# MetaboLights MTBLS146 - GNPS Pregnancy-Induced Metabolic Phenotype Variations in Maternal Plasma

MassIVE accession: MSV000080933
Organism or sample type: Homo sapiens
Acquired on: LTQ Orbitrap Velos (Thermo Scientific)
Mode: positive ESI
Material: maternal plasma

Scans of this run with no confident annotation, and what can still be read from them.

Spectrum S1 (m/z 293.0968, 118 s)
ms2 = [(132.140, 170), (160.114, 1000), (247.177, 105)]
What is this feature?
Composition C10H17N2O8+; not identified further. This scan alone may not settle the call. Some main peaks are unassigned, so the spectrum may be mixed.

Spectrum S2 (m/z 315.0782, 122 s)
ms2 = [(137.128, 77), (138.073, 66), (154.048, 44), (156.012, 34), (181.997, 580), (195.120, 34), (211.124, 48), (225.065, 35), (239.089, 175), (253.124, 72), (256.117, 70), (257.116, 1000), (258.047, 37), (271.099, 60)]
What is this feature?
Best ion formula, uncertain: C10H16N2NaO8+. This scan alone may not settle the call. Some main peaks are unassigned, so the spectrum may be mixed.

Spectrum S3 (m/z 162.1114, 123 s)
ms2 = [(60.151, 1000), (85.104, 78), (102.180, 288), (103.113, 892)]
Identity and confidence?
Best ion formula, uncertain: C7H16NO3+. This scan alone may not settle the call. Some main peaks are unassigned, so the spectrum may be mixed.

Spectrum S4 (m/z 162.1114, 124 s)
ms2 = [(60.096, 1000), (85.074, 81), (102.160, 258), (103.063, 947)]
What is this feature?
Best ion formula, uncertain: C7H16NO3+. This scan alone may not settle the call. Some main peaks are unassigned, so the spectrum may be mixed.

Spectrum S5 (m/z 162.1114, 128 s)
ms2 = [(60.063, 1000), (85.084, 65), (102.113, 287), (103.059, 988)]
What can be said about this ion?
Best ion formula, uncertain: C7H16NO3+. This scan alone may not settle the call. Some main peaks are unassigned, so the spectrum may be mixed.

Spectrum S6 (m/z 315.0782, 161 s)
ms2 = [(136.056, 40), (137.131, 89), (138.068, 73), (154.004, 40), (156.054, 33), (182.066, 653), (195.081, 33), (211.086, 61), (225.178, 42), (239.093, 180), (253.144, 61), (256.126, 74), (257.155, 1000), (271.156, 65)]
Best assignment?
Best ion formula, uncertain: C10H16N2NaO8+. This scan alone may not settle the call. Some main peaks are unassigned, so the spectrum may be mixed.

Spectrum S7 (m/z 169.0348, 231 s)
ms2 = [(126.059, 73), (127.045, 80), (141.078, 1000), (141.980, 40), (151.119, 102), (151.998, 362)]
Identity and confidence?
Best ion formula, uncertain: C5H5N4O3+. This scan alone may not settle the call. Some main peaks are unassigned, so the spectrum may be mixed.

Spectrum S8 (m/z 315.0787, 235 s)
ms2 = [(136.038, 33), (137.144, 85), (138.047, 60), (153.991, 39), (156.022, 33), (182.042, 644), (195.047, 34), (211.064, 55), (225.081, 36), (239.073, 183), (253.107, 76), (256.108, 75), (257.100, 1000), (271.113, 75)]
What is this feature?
Best ion formula, uncertain: C10H16N2NaO8+. This scan alone may not settle the call. Some main peaks are unassigned, so the spectrum may be mixed.

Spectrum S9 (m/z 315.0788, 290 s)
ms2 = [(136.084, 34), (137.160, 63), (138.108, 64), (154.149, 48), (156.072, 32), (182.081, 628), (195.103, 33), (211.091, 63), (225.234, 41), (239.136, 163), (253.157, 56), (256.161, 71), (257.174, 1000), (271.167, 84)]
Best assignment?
Best ion formula, uncertain: C10H16N2NaO8+. This scan alone may not settle the call. Some main peaks are unassigned, so the spectrum may be mixed.

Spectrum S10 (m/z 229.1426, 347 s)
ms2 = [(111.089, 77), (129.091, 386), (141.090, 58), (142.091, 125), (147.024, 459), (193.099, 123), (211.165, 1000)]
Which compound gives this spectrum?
Best ion formula, uncertain: C12H21O4+. This scan alone may not settle the call. Some main peaks are unassigned, so the spectrum may be mixed.

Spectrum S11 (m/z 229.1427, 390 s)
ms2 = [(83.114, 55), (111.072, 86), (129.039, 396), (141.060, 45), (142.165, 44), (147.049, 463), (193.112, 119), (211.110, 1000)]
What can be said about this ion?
Best ion formula, uncertain: C12H21O4+. This scan alone may not settle the call. Some main peaks are unassigned, so the spectrum may be mixed.

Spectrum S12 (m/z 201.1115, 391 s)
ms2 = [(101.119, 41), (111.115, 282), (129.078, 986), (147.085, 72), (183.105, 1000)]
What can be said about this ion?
Best ion formula, uncertain: C10H17O4+. This scan alone may not settle the call. Some main peaks are unassigned, so the spectrum may be mixed.

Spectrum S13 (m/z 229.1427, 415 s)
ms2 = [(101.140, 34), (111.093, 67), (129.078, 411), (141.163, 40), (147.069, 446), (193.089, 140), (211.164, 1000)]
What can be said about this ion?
Composition C12H21O4+; not identified further. This scan alone may not settle the call. Some main peaks are unassigned, so the spectrum may be mixed.

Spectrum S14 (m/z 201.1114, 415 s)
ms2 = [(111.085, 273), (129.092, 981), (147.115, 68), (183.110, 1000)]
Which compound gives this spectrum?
Best ion formula, uncertain: C10H17O4+. This scan alone may not settle the call. Some main peaks are unassigned, so the spectrum may be mixed.

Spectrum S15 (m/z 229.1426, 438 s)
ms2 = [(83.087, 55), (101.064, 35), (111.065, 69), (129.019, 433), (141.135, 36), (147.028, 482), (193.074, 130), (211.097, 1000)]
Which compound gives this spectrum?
Composition C12H21O4+; not identified further. This scan alone may not settle the call. Some main peaks are unassigned, so the spectrum may be mixed.

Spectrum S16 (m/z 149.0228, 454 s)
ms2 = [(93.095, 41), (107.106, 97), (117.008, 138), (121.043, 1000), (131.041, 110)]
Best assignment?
Best ion formula, uncertain: C8H5O3+. This scan alone may not settle the call. Some main peaks are unassigned, so the spectrum may be mixed.

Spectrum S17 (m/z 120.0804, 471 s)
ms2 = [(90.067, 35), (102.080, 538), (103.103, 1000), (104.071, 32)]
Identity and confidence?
Best ion formula, uncertain: C8H10N+. This scan alone may not settle the call. Some main peaks are unassigned, so the spectrum may be mixed.

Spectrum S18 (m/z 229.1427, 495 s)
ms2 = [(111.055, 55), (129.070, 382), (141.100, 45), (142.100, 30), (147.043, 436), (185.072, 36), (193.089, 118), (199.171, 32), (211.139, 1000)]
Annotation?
Best ion formula, uncertain: C12H21O4+. This scan alone may not settle the call. Some main peaks are unassigned, so the spectrum may be mixed.

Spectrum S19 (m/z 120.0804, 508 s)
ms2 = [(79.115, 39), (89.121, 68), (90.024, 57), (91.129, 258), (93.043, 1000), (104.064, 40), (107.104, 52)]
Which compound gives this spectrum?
Best ion formula, uncertain: C8H10N+. This scan alone may not settle the call. Some main peaks are unassigned, so the spectrum may be mixed.

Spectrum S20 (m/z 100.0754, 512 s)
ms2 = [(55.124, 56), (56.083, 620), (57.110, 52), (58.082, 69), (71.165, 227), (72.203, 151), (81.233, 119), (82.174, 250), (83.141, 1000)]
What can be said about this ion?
Best ion formula, uncertain: C5H10NO+. This scan alone may not settle the call. Some main peaks are unassigned, so the spectrum may be mixed.

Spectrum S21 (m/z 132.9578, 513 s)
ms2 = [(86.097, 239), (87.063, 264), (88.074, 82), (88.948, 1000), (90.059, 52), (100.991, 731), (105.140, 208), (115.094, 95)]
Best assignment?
Likely inorganic or metal-containing ion. This scan alone may not settle the call. Estimated probability 0.70.

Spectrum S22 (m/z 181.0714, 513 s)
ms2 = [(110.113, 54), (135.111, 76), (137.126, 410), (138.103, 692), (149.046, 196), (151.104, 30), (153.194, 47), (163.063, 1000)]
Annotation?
Best ion formula, uncertain: C7H9N4O2+. This scan alone may not settle the call.

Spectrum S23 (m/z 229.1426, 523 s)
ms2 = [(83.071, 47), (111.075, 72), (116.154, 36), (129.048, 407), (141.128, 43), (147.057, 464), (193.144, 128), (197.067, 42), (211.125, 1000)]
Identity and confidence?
Best ion formula, uncertain: C12H21O4+. This scan alone may not settle the call. Some main peaks are unassigned, so the spectrum may be mixed.

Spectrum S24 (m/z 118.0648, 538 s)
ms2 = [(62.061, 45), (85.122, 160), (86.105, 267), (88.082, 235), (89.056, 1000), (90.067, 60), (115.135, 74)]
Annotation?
Best ion formula, uncertain: C8H8N+. This scan alone may not settle the call. Some main peaks are unassigned, so the spectrum may be mixed.

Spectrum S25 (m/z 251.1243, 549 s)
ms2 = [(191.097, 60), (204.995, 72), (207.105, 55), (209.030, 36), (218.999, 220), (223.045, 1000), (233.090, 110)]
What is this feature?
Best ion formula, uncertain: C12H20NaO4+. This ion alone may not settle the call. Some main peaks are unassigned, so the spectrum may be mixed.

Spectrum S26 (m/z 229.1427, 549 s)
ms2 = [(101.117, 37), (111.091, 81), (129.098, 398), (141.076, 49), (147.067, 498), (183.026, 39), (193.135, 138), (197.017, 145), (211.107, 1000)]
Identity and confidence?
Composition C12H21O4+; not identified further. This scan alone may not settle the call. Some main peaks are unassigned, so the spectrum may be mixed.

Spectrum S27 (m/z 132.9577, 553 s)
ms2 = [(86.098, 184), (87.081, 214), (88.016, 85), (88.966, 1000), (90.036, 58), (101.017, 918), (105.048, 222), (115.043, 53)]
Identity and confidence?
Likely inorganic or metal-containing ion. This scan alone may not settle the call. Estimated probability 0.77.

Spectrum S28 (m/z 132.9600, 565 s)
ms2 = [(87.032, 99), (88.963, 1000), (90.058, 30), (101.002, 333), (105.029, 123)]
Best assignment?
Likely inorganic or metal-containing ion. This scan alone may not settle the call. Estimated probability 0.78.

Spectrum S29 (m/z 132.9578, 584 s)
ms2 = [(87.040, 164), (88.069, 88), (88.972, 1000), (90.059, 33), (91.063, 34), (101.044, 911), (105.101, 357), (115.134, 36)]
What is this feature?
Likely inorganic or metal-containing ion. This scan alone may not settle the call. Estimated probability 0.73.
